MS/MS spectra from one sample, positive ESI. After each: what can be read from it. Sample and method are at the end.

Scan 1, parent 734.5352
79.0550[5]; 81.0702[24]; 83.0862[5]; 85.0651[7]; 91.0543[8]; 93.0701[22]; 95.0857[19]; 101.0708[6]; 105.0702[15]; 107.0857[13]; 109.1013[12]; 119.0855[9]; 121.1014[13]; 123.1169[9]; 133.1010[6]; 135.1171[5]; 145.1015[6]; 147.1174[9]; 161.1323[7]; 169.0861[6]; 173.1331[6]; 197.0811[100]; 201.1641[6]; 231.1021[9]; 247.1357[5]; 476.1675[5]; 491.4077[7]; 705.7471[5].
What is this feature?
Candidate ion formulas, none certain: C46H72NO6+ (93% of fragment height). Under C46H72NO6+: peaks explained: 231.1021 C14H15O3+, 201.1641 C15H21+, 197.0811 C10H13O4+, 173.1331 C13H17+, 169.0861 C9H13O3+, 161.1323 C12H17+, 147.1174 C11H15+, 145.1015 C11H13+, 135.1171 C10H15+, 123.1169 C9H15+, 119.0855 C9H11+, 109.1013 C8H13+, 107.0857 C8H11+, 105.0702 C8H9+, 95.0857 C7H11+, 93.0701 C7H9+, 91.0543 C7H7+, 85.0651 C5H9O+, 83.0862 C6H11+, 81.0702 C6H9+, 79.0550 C6H7+. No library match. It comes off at 10.5 min.

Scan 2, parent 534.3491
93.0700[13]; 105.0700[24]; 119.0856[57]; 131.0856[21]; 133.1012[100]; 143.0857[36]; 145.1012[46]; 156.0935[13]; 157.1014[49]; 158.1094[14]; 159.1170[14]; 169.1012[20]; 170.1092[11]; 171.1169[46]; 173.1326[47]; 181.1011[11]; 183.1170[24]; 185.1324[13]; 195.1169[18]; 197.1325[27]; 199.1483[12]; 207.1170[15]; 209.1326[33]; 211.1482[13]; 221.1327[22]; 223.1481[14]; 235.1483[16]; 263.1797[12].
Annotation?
Low-mass fragments fit 173.1326 C13H17+, 171.1169 C13H15+, 169.1012 C13H13+, 159.1170 C12H15+, 157.1014 C12H13+, 145.1012 C11H13+, 143.0857 C11H11+, 131.0856 C10H11+, 119.0856 C9H11+, 105.0700 C8H9+, 93.0700 C7H9+. Formula: undetermined. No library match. It comes off at 10.5 min.

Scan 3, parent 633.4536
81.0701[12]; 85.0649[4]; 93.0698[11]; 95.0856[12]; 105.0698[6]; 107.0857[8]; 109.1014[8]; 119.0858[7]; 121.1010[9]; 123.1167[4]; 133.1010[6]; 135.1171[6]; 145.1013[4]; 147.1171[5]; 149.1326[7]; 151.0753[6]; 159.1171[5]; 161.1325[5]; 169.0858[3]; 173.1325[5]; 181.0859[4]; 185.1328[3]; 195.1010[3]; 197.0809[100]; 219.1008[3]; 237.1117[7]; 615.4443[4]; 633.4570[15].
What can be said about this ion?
Candidate ion formulas, none certain: C41H61O5+ (100% of fragment height). The first would be C41H60O5 as [M+H]+. Under C41H61O5+: main product ions: 237.1117 C13H17O4+, 197.0809 C10H13O4+, 181.0859 C10H13O3+, 173.1325 C13H17+, 161.1325 C12H17+, 159.1171 C12H15+, 151.0753 C9H11O2+, 149.1326 C11H17+, 147.1171 C11H15+, 135.1171 C10H15+, 123.1167 C9H15+, 119.0858 C9H11+, 109.1014 C8H13+, 107.0857 C8H11+, 105.0698 C8H9+, 95.0856 C7H11+, 93.0698 C7H9+, 85.0649 C5H9O+, 81.0701 C6H9+. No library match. It comes off at 10.5 min.

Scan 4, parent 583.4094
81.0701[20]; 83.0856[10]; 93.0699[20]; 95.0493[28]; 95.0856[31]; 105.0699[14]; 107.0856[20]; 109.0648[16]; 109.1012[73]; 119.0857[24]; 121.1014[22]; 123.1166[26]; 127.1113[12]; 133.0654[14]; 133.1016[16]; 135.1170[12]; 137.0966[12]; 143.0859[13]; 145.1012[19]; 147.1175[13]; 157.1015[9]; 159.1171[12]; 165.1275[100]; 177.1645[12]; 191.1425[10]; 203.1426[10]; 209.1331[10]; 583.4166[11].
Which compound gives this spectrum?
Low-mass fragments fit 165.1275 C11H17O+, 159.1171 C12H15+, 157.1015 C12H13+, 147.1175 C11H15+, 145.1012 C11H13+, 143.0859 C11H11+, 137.0966 C9H13O+, 135.1170 C10H15+, 123.1166 C9H15+, 119.0857 C9H11+, 109.1012 C8H13+, 109.0648 C7H9O+, 107.0856 C8H11+, 105.0699 C8H9+, 95.0856 C7H11+, 95.0493 C6H7O+, 93.0699 C7H9+, 83.0856 C6H11+, 81.0701 C6H9+. Formula: undetermined. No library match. It comes off at 10.5 min.

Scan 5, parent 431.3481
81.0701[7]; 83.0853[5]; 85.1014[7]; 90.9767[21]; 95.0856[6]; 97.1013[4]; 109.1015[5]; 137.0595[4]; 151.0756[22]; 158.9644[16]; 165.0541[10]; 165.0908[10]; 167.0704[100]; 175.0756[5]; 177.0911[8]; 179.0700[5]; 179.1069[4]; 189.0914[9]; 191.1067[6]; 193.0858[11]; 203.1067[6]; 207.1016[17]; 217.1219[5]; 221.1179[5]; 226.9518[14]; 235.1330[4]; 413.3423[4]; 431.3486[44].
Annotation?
Low-mass fragments fit 95.0856 C7H11+, 85.1014 C6H13+, 81.0701 C6H9+. Formula: undetermined. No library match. It comes off at 10.5 min.

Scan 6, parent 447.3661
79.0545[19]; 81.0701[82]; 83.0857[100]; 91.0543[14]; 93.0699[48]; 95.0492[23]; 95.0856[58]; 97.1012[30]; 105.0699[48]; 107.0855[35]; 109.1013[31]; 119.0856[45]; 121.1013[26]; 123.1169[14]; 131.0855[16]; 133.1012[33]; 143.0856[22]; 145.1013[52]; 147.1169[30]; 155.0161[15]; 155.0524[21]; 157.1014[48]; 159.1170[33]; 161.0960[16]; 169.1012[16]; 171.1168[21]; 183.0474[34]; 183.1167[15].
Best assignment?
Low-mass fragments fit 171.1168 C13H15+, 169.1012 C13H13+, 159.1170 C12H15+, 157.1014 C12H13+, 147.1169 C11H15+, 145.1013 C11H13+, 143.0856 C11H11+, 131.0855 C10H11+, 123.1169 C9H15+, 119.0856 C9H11+, 109.1013 C8H13+, 107.0855 C8H11+, 105.0699 C8H9+, 97.1012 C7H13+, 95.0856 C7H11+, 95.0492 C6H7O+, 93.0699 C7H9+, 91.0543 C7H7+, 83.0857 C6H11+, 81.0701 C6H9+, 79.0545 C6H7+. Candidate ion formulas, none certain: C29H51OS+ (95% of fragment height). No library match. It comes off at 10.6 min.

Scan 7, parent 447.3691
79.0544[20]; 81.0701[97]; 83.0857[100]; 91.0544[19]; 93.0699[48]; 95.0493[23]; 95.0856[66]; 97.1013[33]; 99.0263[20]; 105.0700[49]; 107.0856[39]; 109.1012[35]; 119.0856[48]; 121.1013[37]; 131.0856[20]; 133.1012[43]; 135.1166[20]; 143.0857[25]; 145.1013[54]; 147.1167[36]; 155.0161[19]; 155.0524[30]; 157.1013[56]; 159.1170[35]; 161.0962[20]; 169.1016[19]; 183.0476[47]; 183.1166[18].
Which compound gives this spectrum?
Candidate ion formulas, none certain: C25H51O6+ (91% of fragment height). The first would be C25H50O6 as [M+H]+. Under C25H51O6+: assigned ions: 183.1166 C14H15+, 169.1016 C13H13+, 161.0962 C11H13O+, 159.1170 C12H15+, 157.1013 C12H13+, 147.1167 C11H15+, 145.1013 C11H13+, 143.0857 C11H11+, 135.1166 C10H15+, 131.0856 C10H11+, 119.0856 C9H11+, 109.1012 C8H13+, 107.0856 C8H11+, 105.0700 C8H9+, 97.1013 C7H13+, 95.0856 C7H11+, 95.0493 C6H7O+, 93.0699 C7H9+, 91.0544 C7H7+, 83.0857 C6H11+, 81.0701 C6H9+, 79.0544 C6H7+. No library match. It comes off at 10.6 min.

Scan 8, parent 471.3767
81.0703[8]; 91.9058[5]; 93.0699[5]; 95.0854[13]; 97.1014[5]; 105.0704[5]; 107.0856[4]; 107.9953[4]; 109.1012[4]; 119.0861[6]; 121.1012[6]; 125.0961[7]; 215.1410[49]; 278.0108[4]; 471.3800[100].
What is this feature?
Low-mass fragments fit 125.0961 C8H13O+, 119.0861 C9H11+, 109.1012 C8H13+, 107.0856 C8H11+, 105.0704 C8H9+, 97.1014 C7H13+, 95.0854 C7H11+, 93.0699 C7H9+, 81.0703 C6H9+. Formula: undetermined. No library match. It comes off at 10.7 min.

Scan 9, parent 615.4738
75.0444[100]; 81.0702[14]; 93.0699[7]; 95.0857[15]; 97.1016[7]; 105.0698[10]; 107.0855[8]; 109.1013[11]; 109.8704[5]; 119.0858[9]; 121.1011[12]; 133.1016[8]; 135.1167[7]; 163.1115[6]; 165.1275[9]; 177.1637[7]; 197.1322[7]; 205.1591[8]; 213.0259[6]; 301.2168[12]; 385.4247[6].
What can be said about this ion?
Low-mass fragments fit 165.1275 C11H17O+, 163.1115 C11H15O+, 135.1167 C10H15+, 119.0858 C9H11+, 109.1013 C8H13+, 107.0855 C8H11+, 105.0698 C8H9+, 97.1016 C7H13+, 95.0857 C7H11+, 93.0699 C7H9+, 81.0702 C6H9+, 75.0444 C3H7O2+. Formula: undetermined. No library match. It comes off at 10.7 min.

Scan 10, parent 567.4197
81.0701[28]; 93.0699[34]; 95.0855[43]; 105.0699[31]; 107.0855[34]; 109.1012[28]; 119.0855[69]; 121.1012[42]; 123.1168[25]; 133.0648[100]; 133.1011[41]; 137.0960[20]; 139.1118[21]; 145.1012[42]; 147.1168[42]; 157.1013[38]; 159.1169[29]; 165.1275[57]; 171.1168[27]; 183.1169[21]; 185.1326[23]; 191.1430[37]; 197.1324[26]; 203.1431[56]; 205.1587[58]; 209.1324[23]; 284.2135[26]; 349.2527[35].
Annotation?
[M+H]+ of C40H54O2; a weak lead is 4'-hydroxyechinenone, CC(C=CC=C(C)C=CC1=C(C)C(=O)CCC1(C)C)=CC=CC=C(C)C=CC=C(C)C=CC1=C(C)C(O)CCC1(C)C or something close to it. It comes off at 10.7 min.
Candidates for C40H54O2 [M+H]+, with the chance of each: 3'-Hydroxyechinenone, CC(C=CC=C(C)C=CC1=C(C)CC(O)CC1(C)C)=CC=CC=C(C)C=CC=C(C)C=CC1=C(C)C(=O)CCC1(C)C, p=0.17 | 4'-hydroxyechinenone, CC(C=CC=C(C)C=CC1=C(C)C(=O)CCC1(C)C)=CC=CC=C(C)C=CC=C(C)C=CC1=C(C)C(O)CCC1(C)C, p=0.10 | CC(C=CC=C(C)C=CC1=C(C)C(=O)CCC1(C)C)=CC=CC=C(C)C=CC=C(C)C=CC1=C(C)CCC(O)C1(C)C, p=0.04 | something else, p=0.69
Peak assignments: m/z 349.2527 C25H33O+ | m/z 284.2135 C20H28O+• | m/z 209.1324 C16H17+ | m/z 205.1587 C14H21O+ | m/z 203.1431 C14H19O+ | m/z 197.1324 C15H17+ | m/z 191.1430 C13H19O+ | m/z 185.1326 C14H17+ | m/z 183.1169 C14H15+ | m/z 171.1168 C13H15+ | m/z 165.1275 C11H17O+ | m/z 159.1169 C12H15+ | m/z 157.1013 C12H13+ | m/z 147.1168 C11H15+ | m/z 145.1012 C11H13+ | m/z 139.1118 C9H15O+ | m/z 137.0960 C9H13O+ | m/z 133.0648 C9H9O+ | m/z 123.1168 C9H15+ | m/z 119.0855 C9H11+ | m/z 109.1012 C8H13+ | m/z 107.0855 C8H11+ | m/z 105.0699 C8H9+ | m/z 95.0855 C7H11+ | m/z 93.0699 C7H9+ | m/z 81.0701 C6H9+

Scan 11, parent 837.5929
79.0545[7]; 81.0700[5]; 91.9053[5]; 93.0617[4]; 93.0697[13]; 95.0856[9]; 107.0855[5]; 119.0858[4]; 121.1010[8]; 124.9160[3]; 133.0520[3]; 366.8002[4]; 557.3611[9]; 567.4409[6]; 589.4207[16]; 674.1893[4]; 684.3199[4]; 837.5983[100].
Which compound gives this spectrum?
Low-mass fragments fit 119.0858 C9H11+, 107.0855 C8H11+, 95.0856 C7H11+, 93.0697 C7H9+, 81.0700 C6H9+, 79.0545 C6H7+. Formula: undetermined. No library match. It comes off at 10.7 min.

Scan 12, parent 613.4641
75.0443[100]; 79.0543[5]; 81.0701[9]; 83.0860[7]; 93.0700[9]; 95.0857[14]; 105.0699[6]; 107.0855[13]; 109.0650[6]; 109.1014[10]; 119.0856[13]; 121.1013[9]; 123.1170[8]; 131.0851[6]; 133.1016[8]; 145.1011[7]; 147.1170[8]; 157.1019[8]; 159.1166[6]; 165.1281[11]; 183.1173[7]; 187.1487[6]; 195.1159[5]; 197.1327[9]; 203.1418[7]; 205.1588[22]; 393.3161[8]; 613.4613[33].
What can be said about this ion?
Low-mass fragments fit 165.1281 C11H17O+, 159.1166 C12H15+, 157.1019 C12H13+, 147.1170 C11H15+, 145.1011 C11H13+, 131.0851 C10H11+, 123.1170 C9H15+, 119.0856 C9H11+, 109.1014 C8H13+, 109.0650 C7H9O+, 107.0855 C8H11+, 105.0699 C8H9+, 95.0857 C7H11+, 93.0700 C7H9+, 83.0860 C6H11+, 81.0701 C6H9+, 79.0543 C6H7+, 75.0443 C3H7O2+. Candidate ion formulas, none certain: C42H61O3+ (96% of fragment height). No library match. It comes off at 10.7 min.

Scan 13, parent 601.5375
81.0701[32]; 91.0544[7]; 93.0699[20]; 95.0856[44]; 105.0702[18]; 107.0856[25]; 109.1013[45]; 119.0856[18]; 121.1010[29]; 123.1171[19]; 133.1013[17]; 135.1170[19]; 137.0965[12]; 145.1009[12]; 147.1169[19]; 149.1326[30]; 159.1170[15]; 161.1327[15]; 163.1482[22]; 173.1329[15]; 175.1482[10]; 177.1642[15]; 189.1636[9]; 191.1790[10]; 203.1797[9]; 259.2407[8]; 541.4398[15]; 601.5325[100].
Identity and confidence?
Low-mass fragments fit 173.1329 C13H17+, 163.1482 C12H19+, 161.1327 C12H17+, 159.1170 C12H15+, 149.1326 C11H17+, 147.1169 C11H15+, 145.1009 C11H13+, 137.0965 C9H13O+, 135.1170 C10H15+, 123.1171 C9H15+, 119.0856 C9H11+, 109.1013 C8H13+, 107.0856 C8H11+, 105.0702 C8H9+, 95.0856 C7H11+, 93.0699 C7H9+, 91.0544 C7H7+, 81.0701 C6H9+. Commonly read as 91.0544 (benzyl or tropylium), though other structures fit. Candidate ion formulas, none certain: C40H73OS+ (96% of fragment height). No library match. It comes off at 10.7 min.

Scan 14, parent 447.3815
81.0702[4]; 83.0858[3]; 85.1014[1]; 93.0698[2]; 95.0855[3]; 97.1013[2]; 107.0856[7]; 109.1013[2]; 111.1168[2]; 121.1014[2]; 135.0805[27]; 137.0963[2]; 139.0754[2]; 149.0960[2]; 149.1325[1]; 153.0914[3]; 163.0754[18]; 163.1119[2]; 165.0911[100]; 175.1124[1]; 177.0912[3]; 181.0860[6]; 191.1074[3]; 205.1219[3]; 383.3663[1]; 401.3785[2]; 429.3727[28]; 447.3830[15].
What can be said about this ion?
Likely formula C29H50O3 ([M+H]+, ion C29H51O3+). It comes off at 10.9 min.
Candidates for C29H50O3 [M+H]+, with the chance of each: Tocopherylquinone, CC1=C(C)C(=O)C(CCC(C)(O)CCCC(C)CCCC(C)CCCC(C)C)=C(C)C1=O, p=0.45 | CC1=C(C)C(=O)C2(CCC(C)CCCC(C)CCCC(C)CCCC(C)C)OC2(C)C1=O, p=0.06 | CC1=C(C)C2=C(CCC(C)(CCCC(C)CCCC(C)CCCC(C)C)O2)C(C)(O)C1=O, p=0.06 | Cc1c(O)c(C)c2c(c1CO)OC(C)(CCCC(C)CCCC(C)CCCC(C)C)CC2, p=0.05 | CC1=C(C)C(C)(O)C(=O)C2=C1OC(C)(CCCC(C)CCCC(C)CCCC(C)C)CC2, p=0.04 | something else, p=0.34
Peak assignments: m/z 447.3830 C29H51O3+ (precursor) | m/z 429.3727 C29H49O2+ (loss of H2O) | m/z 181.0860 C10H13O3+ | m/z 165.0911 C10H13O2+ | m/z 163.0754 C10H11O2+ | m/z 135.0805 C9H11O+ | m/z 107.0856 C8H11+

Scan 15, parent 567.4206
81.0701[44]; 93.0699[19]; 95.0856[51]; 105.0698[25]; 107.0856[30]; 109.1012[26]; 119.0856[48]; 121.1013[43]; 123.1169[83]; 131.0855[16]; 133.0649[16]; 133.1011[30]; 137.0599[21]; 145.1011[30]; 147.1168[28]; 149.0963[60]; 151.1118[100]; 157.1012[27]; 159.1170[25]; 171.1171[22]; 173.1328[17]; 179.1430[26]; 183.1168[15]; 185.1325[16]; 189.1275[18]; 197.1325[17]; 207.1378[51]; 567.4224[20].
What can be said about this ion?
Likely formula C40H54O2 ([M+H]+, ion C40H55O2+). Likely class: Prenol lipids. It comes off at 10.9 min.
Peak assignments: m/z 567.4224 C40H55O2+ (precursor) | m/z 207.1378 C13H19O2+ | m/z 197.1325 C15H17+ | m/z 189.1275 C13H17O+ | m/z 185.1325 C14H17+ | m/z 183.1168 C14H15+ | m/z 179.1430 C12H19O+ | m/z 173.1328 C13H17+ | m/z 171.1171 C13H15+ | m/z 159.1170 C12H15+ | m/z 157.1012 C12H13+ | m/z 151.1118 C10H15O+ | m/z 149.0963 C10H13O+ | m/z 147.1168 C11H15+ | m/z 145.1011 C11H13+ | m/z 137.0599 C8H9O2+ | m/z 133.0649 C9H9O+ | m/z 131.0855 C10H11+ | m/z 123.1169 C9H15+ | m/z 119.0856 C9H11+ | m/z 109.1012 C8H13+ | m/z 107.0856 C8H11+ | m/z 105.0698 C8H9+ | m/z 95.0856 C7H11+ | m/z 93.0699 C7H9+ | m/z 81.0701 C6H9+

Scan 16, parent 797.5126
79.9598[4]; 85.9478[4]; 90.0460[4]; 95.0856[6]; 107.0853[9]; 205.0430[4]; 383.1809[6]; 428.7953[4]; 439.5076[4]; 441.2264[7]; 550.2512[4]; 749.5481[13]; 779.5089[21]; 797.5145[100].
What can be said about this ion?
Low-mass fragments fit 107.0853 C8H11+, 95.0856 C7H11+. Formula: undetermined. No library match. It comes off at 11.0 min.

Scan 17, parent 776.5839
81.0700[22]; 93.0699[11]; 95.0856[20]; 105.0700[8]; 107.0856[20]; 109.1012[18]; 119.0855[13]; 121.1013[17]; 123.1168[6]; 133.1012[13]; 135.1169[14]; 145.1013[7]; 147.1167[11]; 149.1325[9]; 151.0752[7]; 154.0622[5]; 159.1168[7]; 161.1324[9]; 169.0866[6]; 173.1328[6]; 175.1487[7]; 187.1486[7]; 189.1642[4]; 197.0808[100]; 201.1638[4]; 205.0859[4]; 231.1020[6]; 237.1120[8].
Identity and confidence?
Low-mass fragments fit 173.1328 C13H17+, 169.0866 C9H13O3+, 161.1324 C12H17+, 159.1168 C12H15+, 149.1325 C11H17+, 147.1167 C11H15+, 145.1013 C11H13+, 135.1169 C10H15+, 123.1168 C9H15+, 119.0855 C9H11+, 109.1012 C8H13+, 107.0856 C8H11+, 105.0700 C8H9+, 95.0856 C7H11+, 93.0699 C7H9+, 81.0700 C6H9+. Formula: undetermined. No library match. It comes off at 11.0 min.

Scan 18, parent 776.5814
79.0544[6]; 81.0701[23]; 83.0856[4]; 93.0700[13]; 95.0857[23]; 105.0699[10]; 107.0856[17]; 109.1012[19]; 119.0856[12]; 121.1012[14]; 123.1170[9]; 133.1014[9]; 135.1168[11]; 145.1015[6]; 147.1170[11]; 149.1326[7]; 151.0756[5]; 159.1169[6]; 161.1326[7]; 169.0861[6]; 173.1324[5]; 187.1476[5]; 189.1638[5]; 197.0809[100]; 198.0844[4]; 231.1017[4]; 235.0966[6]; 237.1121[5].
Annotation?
Low-mass fragments fit 161.1326 C12H17+, 159.1169 C12H15+, 151.0756 C9H11O2+, 149.1326 C11H17+, 147.1170 C11H15+, 145.1015 C11H13+, 135.1168 C10H15+, 123.1170 C9H15+, 119.0856 C9H11+, 109.1012 C8H13+, 107.0856 C8H11+, 105.0699 C8H9+, 95.0857 C7H11+, 93.0700 C7H9+, 81.0701 C6H9+, 79.0544 C6H7+. Formula: undetermined. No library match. It comes off at 11.0 min.

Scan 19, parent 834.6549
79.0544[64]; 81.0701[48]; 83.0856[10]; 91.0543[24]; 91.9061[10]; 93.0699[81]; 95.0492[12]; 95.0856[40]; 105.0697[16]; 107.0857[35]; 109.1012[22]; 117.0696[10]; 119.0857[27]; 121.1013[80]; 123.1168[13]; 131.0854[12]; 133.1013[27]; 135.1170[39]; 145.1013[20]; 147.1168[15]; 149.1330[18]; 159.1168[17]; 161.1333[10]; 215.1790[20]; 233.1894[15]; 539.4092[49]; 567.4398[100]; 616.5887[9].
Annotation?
Low-mass fragments fit 159.1168 C12H15+, 149.1330 C11H17+, 147.1168 C11H15+, 145.1013 C11H13+, 135.1170 C10H15+, 131.0854 C10H11+, 123.1168 C9H15+, 119.0857 C9H11+, 117.0696 C9H9+, 109.1012 C8H13+, 107.0857 C8H11+, 105.0697 C8H9+, 95.0856 C7H11+, 95.0492 C6H7O+, 93.0699 C7H9+, 91.0543 C7H7+, 83.0856 C6H11+, 81.0701 C6H9+, 79.0544 C6H7+. Commonly read as 91.0543 (benzyl or tropylium), though other structures fit. Formula: undetermined. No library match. It comes off at 11.0 min.

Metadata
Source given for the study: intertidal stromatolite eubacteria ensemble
Instrument: Q Exactive
Preparation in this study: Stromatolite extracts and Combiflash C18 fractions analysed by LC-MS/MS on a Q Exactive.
Setting: intertidal pool
Data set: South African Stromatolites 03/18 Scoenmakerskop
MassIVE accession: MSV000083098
